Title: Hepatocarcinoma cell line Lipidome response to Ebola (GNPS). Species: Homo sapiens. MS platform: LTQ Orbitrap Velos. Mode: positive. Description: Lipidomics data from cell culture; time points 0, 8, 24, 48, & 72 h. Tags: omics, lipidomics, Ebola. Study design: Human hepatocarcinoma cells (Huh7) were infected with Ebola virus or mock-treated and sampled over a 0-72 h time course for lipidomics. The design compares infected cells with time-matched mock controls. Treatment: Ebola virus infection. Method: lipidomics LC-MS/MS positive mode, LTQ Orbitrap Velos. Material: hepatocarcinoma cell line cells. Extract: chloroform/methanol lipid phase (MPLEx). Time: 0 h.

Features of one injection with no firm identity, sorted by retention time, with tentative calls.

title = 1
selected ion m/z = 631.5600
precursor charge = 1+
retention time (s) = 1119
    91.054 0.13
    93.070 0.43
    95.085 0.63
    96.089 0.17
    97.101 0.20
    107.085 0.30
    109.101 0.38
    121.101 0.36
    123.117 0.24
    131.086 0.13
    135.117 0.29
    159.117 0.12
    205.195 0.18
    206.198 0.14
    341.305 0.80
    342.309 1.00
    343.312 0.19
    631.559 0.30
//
By mass alone: 109.101 C8H13+, 95.085 C7H11+, 93.070 C7H9+. No formula scored well. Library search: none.

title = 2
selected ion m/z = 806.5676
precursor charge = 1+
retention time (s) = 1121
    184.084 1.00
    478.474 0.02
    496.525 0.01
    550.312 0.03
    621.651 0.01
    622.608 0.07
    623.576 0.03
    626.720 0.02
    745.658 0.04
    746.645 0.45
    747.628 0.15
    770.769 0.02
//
Best ion formula, uncertain: C46H81NO8P+. This scan alone may not settle the call.

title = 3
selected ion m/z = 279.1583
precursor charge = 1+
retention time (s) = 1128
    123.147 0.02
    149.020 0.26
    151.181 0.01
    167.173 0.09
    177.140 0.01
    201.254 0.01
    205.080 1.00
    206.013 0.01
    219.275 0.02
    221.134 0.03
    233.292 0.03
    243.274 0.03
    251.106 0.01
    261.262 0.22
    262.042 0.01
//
C16H23O4+; most likely C16H22O4 as [M+H]+. No structure assigned. Some main peaks are unassigned, so the spectrum may be mixed.

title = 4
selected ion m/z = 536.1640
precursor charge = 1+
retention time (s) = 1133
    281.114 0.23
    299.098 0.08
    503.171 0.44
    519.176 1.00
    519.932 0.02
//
Reads as siloxane background ion. This scan alone may not settle the call. Estimated probability 0.93.

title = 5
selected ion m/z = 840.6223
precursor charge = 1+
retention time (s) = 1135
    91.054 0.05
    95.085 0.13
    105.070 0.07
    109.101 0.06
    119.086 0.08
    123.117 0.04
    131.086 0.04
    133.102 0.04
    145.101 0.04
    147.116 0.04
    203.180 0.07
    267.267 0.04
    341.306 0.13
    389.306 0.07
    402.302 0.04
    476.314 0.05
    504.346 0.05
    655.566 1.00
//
By mass alone: 119.086 C9H11+, 105.070 C8H9+, 95.085 C7H11+. No formula scored well. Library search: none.

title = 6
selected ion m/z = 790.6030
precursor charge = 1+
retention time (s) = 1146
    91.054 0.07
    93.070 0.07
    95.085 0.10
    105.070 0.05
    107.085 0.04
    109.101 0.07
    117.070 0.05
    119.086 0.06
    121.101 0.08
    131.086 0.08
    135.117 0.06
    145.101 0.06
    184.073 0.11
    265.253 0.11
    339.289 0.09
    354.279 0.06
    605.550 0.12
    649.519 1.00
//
By mass alone: 131.086 C10H11+, 121.101 C9H13+, 95.085 C7H11+. No formula scored well. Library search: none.

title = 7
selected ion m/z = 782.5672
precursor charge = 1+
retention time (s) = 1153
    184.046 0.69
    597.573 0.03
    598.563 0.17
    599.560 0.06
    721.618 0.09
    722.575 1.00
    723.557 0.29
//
Best ion formula, uncertain: C44H81NO8P+. This scan alone may not settle the call.

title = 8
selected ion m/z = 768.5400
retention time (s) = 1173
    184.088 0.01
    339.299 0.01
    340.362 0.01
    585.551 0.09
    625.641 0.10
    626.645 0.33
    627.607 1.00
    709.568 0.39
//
Best ion formula, uncertain: C43H77NO8P+. The selected precursor is its M+2 isotope peak.

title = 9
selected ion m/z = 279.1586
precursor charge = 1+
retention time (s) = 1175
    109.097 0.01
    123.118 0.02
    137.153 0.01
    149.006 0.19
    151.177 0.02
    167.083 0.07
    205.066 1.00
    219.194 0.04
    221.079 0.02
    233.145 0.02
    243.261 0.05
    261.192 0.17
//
Composition C16H23O4+; not identified further. This scan alone may not settle the call. Some main peaks are unassigned, so the spectrum may be mixed.

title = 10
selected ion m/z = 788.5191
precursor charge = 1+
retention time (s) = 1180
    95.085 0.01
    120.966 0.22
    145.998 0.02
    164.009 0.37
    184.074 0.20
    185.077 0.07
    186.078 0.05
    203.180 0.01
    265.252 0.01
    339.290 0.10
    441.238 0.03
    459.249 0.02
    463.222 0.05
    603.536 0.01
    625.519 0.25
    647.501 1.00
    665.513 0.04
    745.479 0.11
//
Mass differences fit C2H8NO4P to 647.501. Best ion formula, uncertain: C43H76NNaO8P+. Estimated probability 0.84.

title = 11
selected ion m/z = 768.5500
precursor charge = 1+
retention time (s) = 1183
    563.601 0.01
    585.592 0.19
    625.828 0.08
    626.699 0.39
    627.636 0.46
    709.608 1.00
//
Best ion formula, uncertain: C41H80NNaO8P+. This scan alone may not settle the call. Some main peaks are unassigned, so the spectrum may be mixed.

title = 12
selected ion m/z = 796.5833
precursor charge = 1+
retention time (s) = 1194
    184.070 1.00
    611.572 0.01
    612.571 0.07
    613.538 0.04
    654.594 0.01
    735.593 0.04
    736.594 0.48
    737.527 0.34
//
Best ion formula, uncertain: C45H83NO8P+.

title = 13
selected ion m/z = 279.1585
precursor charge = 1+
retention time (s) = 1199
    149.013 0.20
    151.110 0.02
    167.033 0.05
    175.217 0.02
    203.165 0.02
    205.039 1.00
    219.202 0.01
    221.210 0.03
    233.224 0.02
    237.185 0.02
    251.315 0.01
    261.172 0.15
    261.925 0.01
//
Composition C16H23O4+; not identified further. This scan alone may not settle the call. Some main peaks are unassigned, so the spectrum may be mixed.

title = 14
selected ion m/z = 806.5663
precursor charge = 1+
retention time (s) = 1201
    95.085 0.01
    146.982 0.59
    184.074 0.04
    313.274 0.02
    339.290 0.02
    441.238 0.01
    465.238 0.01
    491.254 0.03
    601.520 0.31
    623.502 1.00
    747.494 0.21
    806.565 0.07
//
Mass differences fit C3H9N to 747.494. Best ion formula, uncertain: C44H82NNaO8P+. Likely class: Glycerophospholipids. This scan alone may not settle the call. Estimated probability 0.67.

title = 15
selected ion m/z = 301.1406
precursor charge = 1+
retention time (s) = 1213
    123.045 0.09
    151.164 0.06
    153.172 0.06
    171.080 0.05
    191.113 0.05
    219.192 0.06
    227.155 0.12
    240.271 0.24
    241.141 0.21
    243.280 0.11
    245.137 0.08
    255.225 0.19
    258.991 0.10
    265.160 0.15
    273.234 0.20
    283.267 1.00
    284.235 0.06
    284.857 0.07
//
Best ion formula, uncertain: C16H22NaO4+. Some main peaks are unassigned, so the spectrum may be mixed.

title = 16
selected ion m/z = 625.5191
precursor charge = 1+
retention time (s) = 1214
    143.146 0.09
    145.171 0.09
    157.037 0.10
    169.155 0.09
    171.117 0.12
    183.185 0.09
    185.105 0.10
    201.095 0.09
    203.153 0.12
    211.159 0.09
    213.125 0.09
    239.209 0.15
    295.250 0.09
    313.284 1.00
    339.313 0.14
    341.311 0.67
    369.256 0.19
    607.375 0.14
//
Best ion formula, uncertain: C41H69O4+. This scan alone may not settle the call. Some main peaks are unassigned, so the spectrum may be mixed.

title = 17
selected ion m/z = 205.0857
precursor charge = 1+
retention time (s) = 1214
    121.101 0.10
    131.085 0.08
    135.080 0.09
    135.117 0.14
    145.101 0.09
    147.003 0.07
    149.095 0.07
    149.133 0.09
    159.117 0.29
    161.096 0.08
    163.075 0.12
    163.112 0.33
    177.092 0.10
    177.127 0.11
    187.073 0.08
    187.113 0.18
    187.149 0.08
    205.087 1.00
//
Mass differences fit CO to 177.092, C2H2O to 163.075, CO2 to 161.096, C2H2O3 to 131.085. Best ion formula, uncertain: C12H13O3+. Possibly formed in the source.

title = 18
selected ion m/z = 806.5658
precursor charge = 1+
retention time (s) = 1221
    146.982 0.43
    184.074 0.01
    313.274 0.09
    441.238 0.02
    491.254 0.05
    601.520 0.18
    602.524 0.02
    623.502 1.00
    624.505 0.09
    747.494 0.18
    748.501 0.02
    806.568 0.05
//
Mass differences fit C3H9N to 747.494. Best ion formula, uncertain: C44H82NNaO8P+. Estimated probability 0.74.

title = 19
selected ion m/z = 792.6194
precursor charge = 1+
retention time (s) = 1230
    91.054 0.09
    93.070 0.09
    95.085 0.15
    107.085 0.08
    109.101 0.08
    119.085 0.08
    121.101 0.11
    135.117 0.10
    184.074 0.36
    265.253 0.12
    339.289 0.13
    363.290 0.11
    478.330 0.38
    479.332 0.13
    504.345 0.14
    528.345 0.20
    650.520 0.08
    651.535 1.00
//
By mass alone: 135.117 C10H15+, 121.101 C9H13+, 95.085 C7H11+. No formula scored well. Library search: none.

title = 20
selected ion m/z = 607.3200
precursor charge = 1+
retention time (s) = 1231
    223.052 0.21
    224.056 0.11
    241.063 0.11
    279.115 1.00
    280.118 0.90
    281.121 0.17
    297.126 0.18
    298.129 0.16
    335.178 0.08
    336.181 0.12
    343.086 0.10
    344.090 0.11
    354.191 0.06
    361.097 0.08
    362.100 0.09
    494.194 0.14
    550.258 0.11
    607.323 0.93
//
Best ion formula, uncertain: C33H51O6P2+. The selected precursor is its M+2 isotope peak.

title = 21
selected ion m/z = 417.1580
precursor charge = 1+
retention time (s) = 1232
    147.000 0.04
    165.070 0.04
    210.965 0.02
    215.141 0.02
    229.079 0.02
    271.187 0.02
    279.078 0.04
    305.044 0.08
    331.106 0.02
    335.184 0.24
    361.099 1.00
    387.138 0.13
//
Best ion formula, uncertain: C22H26ClN2O4+. This scan alone may not settle the call. Some main peaks are unassigned, so the spectrum may be mixed.

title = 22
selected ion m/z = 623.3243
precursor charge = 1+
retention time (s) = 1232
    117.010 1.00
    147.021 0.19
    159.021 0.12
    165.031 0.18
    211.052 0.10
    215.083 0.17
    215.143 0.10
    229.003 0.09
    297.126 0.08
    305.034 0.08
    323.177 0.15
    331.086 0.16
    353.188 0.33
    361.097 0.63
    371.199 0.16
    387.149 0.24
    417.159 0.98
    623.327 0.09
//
Best ion formula, uncertain: C33H53O7P2+. This ion alone may not settle the call. Estimated probability 0.86.

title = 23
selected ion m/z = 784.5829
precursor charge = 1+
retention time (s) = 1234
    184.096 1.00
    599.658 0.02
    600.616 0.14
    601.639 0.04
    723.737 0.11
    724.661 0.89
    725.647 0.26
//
Probably PC 36:3, C44H82NO8P, as [M+H]+. Some main peaks are unassigned, so the spectrum may be mixed.

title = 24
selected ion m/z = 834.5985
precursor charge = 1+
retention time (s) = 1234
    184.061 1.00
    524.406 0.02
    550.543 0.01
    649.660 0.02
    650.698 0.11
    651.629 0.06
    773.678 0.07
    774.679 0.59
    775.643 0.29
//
C48H85NO8P+; most likely C48H84NO8P as [M+H]+. No structure assigned. This scan alone may not settle the call. Estimated probability 0.86.

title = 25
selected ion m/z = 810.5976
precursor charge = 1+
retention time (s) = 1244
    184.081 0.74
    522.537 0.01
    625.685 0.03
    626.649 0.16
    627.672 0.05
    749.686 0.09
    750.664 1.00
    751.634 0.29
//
Composition C46H85NO8P+; not identified further. This scan alone may not settle the call.
